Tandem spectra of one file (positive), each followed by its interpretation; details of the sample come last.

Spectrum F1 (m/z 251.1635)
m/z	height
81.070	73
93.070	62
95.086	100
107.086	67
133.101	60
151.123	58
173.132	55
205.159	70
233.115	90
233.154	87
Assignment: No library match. Formula: undetermined. Losses from the precursor: H2O to 233.154, CH2O2 to 205.159. Small ions: 173.132 C13H17+, 133.101 C10H13+, 107.086 C8H11+, 95.086 C7H11+, 93.070 C7H9+, 81.070 C6H9+. Retention 2.0 min.

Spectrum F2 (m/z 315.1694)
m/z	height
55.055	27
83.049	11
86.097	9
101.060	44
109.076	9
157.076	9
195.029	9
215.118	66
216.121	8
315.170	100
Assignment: Ion formula probably C18H23N2O3+. Confidence 0.70. Retention 2.0 min.
Peak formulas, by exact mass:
- 315.170 C18H23N2O3+ precursor
- 215.118 C13H15N2O+
- 157.076 C10H9N2+
- 109.076 C6H9N2+
- 101.060 C5H9O2+
- 86.097 C5H12N+
- 83.049 C5H7O+
- 55.055 C4H7+

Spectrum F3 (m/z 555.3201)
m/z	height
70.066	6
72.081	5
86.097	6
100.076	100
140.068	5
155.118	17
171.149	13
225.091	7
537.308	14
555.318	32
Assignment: Ion formula probably C30H43N4O6+. A better scan would help confirm this. Confidence 0.66. Retention 2.0 min.
Peak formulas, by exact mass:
- 555.318 C30H43N4O6+ precursor
- 537.308 C30H41N4O5+
- 225.091 C15H13O2+
- 171.149 C9H19N2O+
- 155.118 C8H15N2O+
- 100.076 C5H10NO+
- 86.097 C5H12N+
- 72.081 C4H10N+
- 70.066 C4H8N+

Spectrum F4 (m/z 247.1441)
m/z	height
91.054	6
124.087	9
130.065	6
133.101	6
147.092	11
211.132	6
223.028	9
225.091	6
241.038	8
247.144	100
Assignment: Ion formula C14H19N2O2+; adduct and structure open. A better scan would help confirm this. Confidence 0.95. Retention 2.0 min.
Peak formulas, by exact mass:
- 247.144 C14H19N2O2+ precursor
- 147.092 C9H11N2+
- 133.101 C10H13+
- 130.065 C9H8N+
- 91.054 C7H7+

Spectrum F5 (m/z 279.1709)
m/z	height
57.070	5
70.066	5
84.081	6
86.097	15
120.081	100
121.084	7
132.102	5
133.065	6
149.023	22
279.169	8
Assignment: [M+H]+ of C15H22N2O3; a weak lead is H-Ile-Phe, CCC(C)C(N)C(=O)NC(Cc1ccccc1)C(=O)O or something close to it. Likely class: Carboxylic acids and derivatives. Confidence 0.59. Retention 2.0 min.
Candidates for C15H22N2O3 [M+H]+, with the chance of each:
- H-Leu-Phe-OH, CC(C)CC(N)C(=O)NC(Cc1ccccc1)C(=O)O 0.12
- H-Phe-Leu-OH, CC(C)CC(NC(=O)C(N)Cc1ccccc1)C(=O)O 0.06
- H-Ile-Phe, CCC(C)C(N)C(=O)NC(Cc1ccccc1)C(=O)O 0.05
- Phenylalanylisoleucine, CCC(C)C(NC(=O)C(N)Cc1ccccc1)C(=O)O 0.03
- other 0.74
Peak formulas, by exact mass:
- 279.169 C15H23N2O3+ precursor
- 149.023 C8H5O3+
- 133.065 C9H9O+
- 132.102 C6H14NO2+
- 120.081 C8H10N+
- 86.097 C5H12N+
- 84.081 C5H10N+
- 70.066 C4H8N+
- 57.070 C4H9+

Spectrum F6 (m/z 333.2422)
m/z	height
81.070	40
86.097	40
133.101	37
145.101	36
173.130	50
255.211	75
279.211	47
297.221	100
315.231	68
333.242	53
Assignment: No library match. Formula: undetermined. Losses from the precursor: H2O to 315.231, 2 H2O to 297.221, 3 H2O to 279.211. Small ions: 145.101 C11H13+, 133.101 C10H13+, 86.097 C5H12N+, 81.070 C6H9+. Often a marker: 86.097 (leucine or isoleucine immonium); isomers are possible. Retention 2.1 min.

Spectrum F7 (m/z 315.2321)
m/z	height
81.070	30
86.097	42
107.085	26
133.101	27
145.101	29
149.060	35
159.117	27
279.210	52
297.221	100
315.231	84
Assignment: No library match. Formula: undetermined. Losses from the precursor: H2O to 297.221, 2 H2O to 279.210. Small ions: 159.117 C12H15+, 145.101 C11H13+, 133.101 C10H13+, 107.085 C8H11+, 86.097 C5H12N+, 81.070 C6H9+. Often a marker: 86.097 (leucine or isoleucine immonium); isomers are possible. Retention 2.1 min.

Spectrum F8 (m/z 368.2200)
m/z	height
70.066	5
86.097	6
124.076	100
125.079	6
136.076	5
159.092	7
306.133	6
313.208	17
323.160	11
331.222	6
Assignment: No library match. Formula: undetermined. Small ions: 159.092 C10H11N2+, 86.097 C5H12N+. Retention 2.1 min.

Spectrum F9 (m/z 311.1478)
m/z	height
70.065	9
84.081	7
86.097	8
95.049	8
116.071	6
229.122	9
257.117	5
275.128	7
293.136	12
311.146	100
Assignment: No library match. Ranked ion formulas (unconfirmed): C11H24ClN4O4+, score 0.08. Losses from the precursor: H2O to 293.136, 2 H2O to 275.128, 3 H2O to 257.117. Small ions: 116.071 C5H10NO2+, 86.097 C5H12N+, 84.081 C5H10N+, 70.065 C4H8N+. Often a marker: 86.097 (leucine or isoleucine immonium), 84.081 (lysine or pipecolate immonium), 70.065 (proline immonium); isomers are possible. Retention 2.1 min.

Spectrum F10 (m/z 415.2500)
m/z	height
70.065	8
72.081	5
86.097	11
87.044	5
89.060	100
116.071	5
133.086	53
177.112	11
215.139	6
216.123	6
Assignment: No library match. Formula: undetermined. Small ions: 116.071 C5H10NO2+, 89.060 C4H9O2+, 87.044 C4H7O2+, 86.097 C5H12N+, 72.081 C4H10N+, 70.065 C4H8N+. Often a marker: 89.060 (polyethylene glycol unit); isomers are possible. Retention 2.2 min.

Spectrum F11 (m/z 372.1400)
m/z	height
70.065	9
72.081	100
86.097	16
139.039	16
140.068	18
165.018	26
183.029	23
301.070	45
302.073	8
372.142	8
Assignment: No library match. Ranked ion formulas (unconfirmed): C15H22N3O8+, score 0.19. Small ions: 86.097 C5H12N+, 72.081 C4H10N+, 70.065 C4H8N+. Often a marker: 86.097 (leucine or isoleucine immonium); isomers are possible. Retention 2.2 min.

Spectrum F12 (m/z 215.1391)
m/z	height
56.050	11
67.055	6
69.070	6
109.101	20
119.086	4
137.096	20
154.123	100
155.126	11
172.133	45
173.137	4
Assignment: [M+H]+ of C10H18N2O3, probably Dethiobiotin, CC1NC(=O)NC1CCCCCC(=O)O. Confidence 0.78. Retention 2.2 min.
Candidates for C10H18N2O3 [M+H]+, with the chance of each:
- Dethiobiotin, CC1NC(=O)NC1CCCCCC(=O)O 0.78
- other 0.22
Peak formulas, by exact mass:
- 172.133 C9H18NO2+
- 154.123 C9H16NO+
- 137.096 C9H13O+
- 119.086 C9H11+
- 109.101 C8H13+
- 69.070 C5H9+
- 67.055 C5H7+
- 56.050 C3H6N+

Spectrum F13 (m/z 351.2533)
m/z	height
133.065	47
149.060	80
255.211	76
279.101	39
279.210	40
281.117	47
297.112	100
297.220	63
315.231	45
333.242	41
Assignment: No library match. Formula: undetermined. Losses from the precursor: H2O to 333.242, 2 H2O to 315.231. Retention 2.2 min.

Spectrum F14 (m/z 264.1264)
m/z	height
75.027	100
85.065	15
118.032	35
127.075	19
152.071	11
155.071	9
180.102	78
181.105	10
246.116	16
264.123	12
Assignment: Ion C11H22NO4S+, likely [M+H]+ of C11H21NO4S; structure open. Confidence 0.85. Retention 2.2 min.
Peak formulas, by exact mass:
- 246.116 C11H20NO3S+
- 180.102 C10H14NO2+
- 155.071 C8H11O3+
- 152.071 C8H10NO2+
- 127.075 C7H11O2+
- 118.032 C4H8NOS+
- 85.065 C5H9O+
- 75.027 C3H7S+

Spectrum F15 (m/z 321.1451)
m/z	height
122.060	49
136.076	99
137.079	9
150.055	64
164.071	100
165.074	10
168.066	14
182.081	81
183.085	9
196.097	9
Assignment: Ion formula probably C16H21N2O5+. The call may need more than this one scan. Confidence 0.65. Retention 2.2 min.
Peak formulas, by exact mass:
- 196.097 C10H14NO3+
- 182.081 C9H12NO3+
- 168.066 C8H10NO3+
- 164.071 C9H10NO2+
- 150.055 C8H8NO2+
- 136.076 C8H10NO+
- 122.060 C7H8NO+

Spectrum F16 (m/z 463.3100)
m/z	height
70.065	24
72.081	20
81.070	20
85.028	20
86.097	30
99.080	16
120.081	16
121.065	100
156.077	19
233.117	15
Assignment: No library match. Formula: undetermined. Small ions: 120.081 C8H10N+, 86.097 C5H12N+, 85.028 C4H5O2+, 81.070 C6H9+, 72.081 C4H10N+, 70.065 C4H8N+. Often a marker: 120.081 (phenylalanine immonium), 86.097 (leucine or isoleucine immonium), 70.065 (proline immonium); isomers are possible. Retention 2.2 min.

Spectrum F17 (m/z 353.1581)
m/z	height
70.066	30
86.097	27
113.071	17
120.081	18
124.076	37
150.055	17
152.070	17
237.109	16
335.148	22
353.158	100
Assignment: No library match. Ranked ion formulas (unconfirmed): C14H21N6O5+, score 0.09. Losses from the precursor: H2O to 335.148. Small ions: 120.081 C8H10N+, 113.071 C5H9N2O+, 86.097 C5H12N+, 70.066 C4H8N+. Often a marker: 120.081 (phenylalanine immonium), 86.097 (leucine or isoleucine immonium), 70.066 (proline immonium); isomers are possible. Retention 2.2 min.

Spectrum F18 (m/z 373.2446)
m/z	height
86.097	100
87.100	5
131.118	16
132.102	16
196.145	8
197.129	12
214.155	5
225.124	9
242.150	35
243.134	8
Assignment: [M+H]+ of C17H32N4O5; a weak lead is Gln-Leu-Ile, CCC(C)C(NC(=O)C(CC(C)C)NC(=O)C(N)CCC(N)=O)C(=O)O or something close to it. Confidence 0.51. Retention 2.3 min.
Peak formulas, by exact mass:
- 243.134 C11H19N2O4+
- 242.150 C11H20N3O3+
- 225.124 C11H17N2O3+
- 214.155 C10H20N3O2+
- 197.129 C10H17N2O2+
- 196.145 C10H18N3O+
- 132.102 C6H14NO2+
- 131.118 C6H15N2O+
- 86.097 C5H12N+

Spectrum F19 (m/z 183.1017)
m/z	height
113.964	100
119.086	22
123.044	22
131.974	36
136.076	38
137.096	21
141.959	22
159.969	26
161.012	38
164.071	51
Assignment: Ion C10H15O3+, likely [M+H]+ of C10H14O3; structure open. Some main peaks are unassigned, so the spectrum may be mixed. Retention 2.3 min.

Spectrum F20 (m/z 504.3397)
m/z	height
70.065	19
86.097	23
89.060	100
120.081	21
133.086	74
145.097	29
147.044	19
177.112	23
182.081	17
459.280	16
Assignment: Ion formula probably C22H50NO11+. Confidence 0.70. Retention 2.3 min.
Peak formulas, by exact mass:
- 459.280 C20H43O11+
- 182.081 C9H12NO3+
- 177.112 C8H17O4+
- 147.044 C9H7O2+
- 133.086 C6H13O3+
- 89.060 C4H9O2+

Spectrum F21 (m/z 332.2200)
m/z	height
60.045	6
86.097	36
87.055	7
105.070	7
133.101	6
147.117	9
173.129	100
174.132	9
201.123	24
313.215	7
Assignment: [M+H]+ of C15H29N3O5; a weak lead is Ser-Ile-Leu, CCC(C)C(NC(=O)C(N)CO)C(=O)NC(CC(C)C)C(=O)O or something close to it. Confidence 0.51. Retention 2.3 min.
Peak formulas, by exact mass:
- 201.123 C9H17N2O3+
- 173.129 C8H17N2O2+
- 147.117 C11H15+
- 133.101 C10H13+
- 105.070 C8H9+
- 87.055 C3H7N2O+
- 86.097 C5H12N+
- 60.045 C2H6NO+

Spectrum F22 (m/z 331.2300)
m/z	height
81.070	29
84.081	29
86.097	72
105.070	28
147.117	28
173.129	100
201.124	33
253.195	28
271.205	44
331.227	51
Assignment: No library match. Formula: undetermined. Small ions: 105.070 C8H9+, 86.097 C5H12N+, 84.081 C5H10N+, 81.070 C6H9+. Often a marker: 86.097 (leucine or isoleucine immonium), 84.081 (lysine or pipecolate immonium); isomers are possible. Retention 2.3 min.

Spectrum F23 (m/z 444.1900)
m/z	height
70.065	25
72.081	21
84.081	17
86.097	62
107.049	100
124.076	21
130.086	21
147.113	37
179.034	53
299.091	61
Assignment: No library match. Formula: undetermined. Small ions: 147.113 C6H15N2O2+, 86.097 C5H12N+, 84.081 C5H10N+, 72.081 C4H10N+, 70.065 C4H8N+. Often a marker: 86.097 (leucine or isoleucine immonium), 84.081 (lysine or pipecolate immonium), 70.065 (proline immonium); isomers are possible. Retention 2.3 min.

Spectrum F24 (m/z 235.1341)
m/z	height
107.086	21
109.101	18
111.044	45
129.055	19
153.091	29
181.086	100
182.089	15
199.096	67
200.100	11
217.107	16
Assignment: Ion formula probably C14H19O3+. A better scan would help confirm this. Confidence 0.69. Retention 2.4 min.
Peak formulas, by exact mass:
- 181.086 C10H13O3+
- 153.091 C9H13O2+
- 129.055 C6H9O3+
- 111.044 C6H7O2+
- 109.101 C8H13+
- 107.086 C8H11+

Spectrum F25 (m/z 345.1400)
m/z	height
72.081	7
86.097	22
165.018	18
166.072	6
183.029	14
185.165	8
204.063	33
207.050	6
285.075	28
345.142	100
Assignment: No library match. Formula: undetermined. Small ions: 86.097 C5H12N+, 72.081 C4H10N+. Often a marker: 86.097 (leucine or isoleucine immonium); isomers are possible. Retention 2.4 min.

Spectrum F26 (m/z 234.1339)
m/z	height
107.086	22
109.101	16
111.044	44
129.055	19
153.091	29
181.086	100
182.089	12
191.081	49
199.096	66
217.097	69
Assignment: Ion C10H20NO5+, likely [M+NH4]+ of C10H16O5; structure open. A better scan would help confirm this. Confidence 0.92. Retention 2.4 min.
Peak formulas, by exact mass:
- 199.096 C10H15O4+
- 181.086 C10H13O3+
- 153.091 C9H13O2+
- 129.055 C6H9O3+
- 111.044 C6H7O2+
- 109.101 C8H13+
- 107.086 C8H11+

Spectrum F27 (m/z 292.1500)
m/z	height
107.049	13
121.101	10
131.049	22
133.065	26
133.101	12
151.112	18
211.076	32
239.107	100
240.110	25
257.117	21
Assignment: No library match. Formula: undetermined. Small ions: 151.112 C10H15O+, 133.101 C10H13+. Retention 2.4 min.

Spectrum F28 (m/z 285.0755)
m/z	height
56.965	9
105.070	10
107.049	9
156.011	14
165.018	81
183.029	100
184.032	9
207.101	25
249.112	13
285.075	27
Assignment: Ion formula C16H13O5+; adduct and structure open. A better scan would help confirm this. Confidence 0.98. Retention 2.4 min.
Peak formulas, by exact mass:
- 285.075 C16H13O5+ precursor
- 183.029 C8H7O5+
- 165.018 C8H5O4+
- 107.049 C7H7O+
- 105.070 C8H9+

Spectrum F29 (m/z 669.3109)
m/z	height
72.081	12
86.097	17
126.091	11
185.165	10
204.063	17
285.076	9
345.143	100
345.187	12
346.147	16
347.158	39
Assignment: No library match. Formula: undetermined. Small ions: 86.097 C5H12N+, 72.081 C4H10N+. Often a marker: 86.097 (leucine or isoleucine immonium); isomers are possible. Retention 2.4 min.

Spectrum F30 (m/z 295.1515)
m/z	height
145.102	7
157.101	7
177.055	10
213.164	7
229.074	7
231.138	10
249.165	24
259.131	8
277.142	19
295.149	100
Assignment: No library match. Formula: undetermined. Losses from the precursor: H2O to 277.142, 2 H2O to 259.131. Small ions: 157.101 C12H13+, 145.102 C11H13+. Retention 2.4 min.

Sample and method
Sample origin: Rattus norvegicus
MS platform: Q Exactive
Preparation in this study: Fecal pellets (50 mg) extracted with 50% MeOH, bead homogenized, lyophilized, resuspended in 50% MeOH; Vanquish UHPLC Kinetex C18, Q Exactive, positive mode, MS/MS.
Sample: material: feces
Title: ONR RatStudy
Accession: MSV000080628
